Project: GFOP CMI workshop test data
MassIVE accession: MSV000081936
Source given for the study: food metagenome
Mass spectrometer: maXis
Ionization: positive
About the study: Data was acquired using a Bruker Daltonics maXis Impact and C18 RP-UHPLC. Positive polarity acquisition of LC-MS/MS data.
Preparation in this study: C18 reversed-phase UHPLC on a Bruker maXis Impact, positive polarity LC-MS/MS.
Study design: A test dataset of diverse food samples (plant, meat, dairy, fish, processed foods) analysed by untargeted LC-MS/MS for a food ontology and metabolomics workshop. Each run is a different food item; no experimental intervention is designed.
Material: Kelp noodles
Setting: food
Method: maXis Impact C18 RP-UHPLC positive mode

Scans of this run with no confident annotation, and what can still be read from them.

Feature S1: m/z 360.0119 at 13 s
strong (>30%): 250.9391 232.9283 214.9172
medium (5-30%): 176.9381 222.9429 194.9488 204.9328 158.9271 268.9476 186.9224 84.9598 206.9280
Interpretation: Likely inorganic or metal-containing ion.

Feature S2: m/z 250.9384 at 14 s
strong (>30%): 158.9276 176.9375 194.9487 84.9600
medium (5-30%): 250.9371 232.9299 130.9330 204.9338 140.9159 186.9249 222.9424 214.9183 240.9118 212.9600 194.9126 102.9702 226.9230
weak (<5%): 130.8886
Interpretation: Likely inorganic or metal-containing ion.

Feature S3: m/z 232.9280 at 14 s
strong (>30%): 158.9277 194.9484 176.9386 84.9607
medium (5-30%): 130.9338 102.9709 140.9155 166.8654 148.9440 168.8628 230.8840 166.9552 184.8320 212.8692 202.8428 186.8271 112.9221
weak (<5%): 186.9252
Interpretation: Likely inorganic or metal-containing ion.

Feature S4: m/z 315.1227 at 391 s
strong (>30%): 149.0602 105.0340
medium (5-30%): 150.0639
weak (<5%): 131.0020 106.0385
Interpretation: Likely Diethylene glycol dibenzoate, O=C(OCCOCCOC(=O)c1ccccc1)c1ccccc1 or a close isomer (C18H18O5, [M+H]+).
Possible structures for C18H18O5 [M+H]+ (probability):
Diethylene glycol dibenzoate, O=C(OCCOCCOC(=O)c1ccccc1)c1ccccc1, p=0.42
not listed, p=0.58
Annotated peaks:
105.0340: C7H5O+
149.0602: C9H9O2+

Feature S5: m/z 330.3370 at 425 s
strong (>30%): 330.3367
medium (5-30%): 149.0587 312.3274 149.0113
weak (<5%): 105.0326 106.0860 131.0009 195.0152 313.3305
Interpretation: Tentative composition C20H44NO2+. This spectrum alone may not be enough to confirm it.

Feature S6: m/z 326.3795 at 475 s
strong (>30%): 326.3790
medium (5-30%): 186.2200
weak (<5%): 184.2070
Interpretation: The ion is C22H48N+. This scan alone may not settle the call.

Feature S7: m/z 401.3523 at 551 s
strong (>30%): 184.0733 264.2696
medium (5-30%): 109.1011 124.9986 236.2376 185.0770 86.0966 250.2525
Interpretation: Small ions: 109.1011 C8H13+, 86.0966 C5H12N+.

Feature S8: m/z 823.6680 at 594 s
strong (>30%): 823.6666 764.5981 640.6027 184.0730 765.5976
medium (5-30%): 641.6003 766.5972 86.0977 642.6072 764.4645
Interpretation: Likely formula C46H93N2O6P ([M+Na]+, ion C46H93N2NaO6P+).
Annotated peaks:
764.5981: C43H84NNaO6P+
823.6666: C46H93N2NaO6P+ (precursor)

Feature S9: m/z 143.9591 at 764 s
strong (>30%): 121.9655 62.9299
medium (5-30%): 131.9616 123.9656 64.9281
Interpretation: Likely inorganic or metal-containing ion.

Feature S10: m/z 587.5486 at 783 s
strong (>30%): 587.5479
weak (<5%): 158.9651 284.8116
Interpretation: Likely inorganic or metal-containing ion. This scan alone may not settle the call.
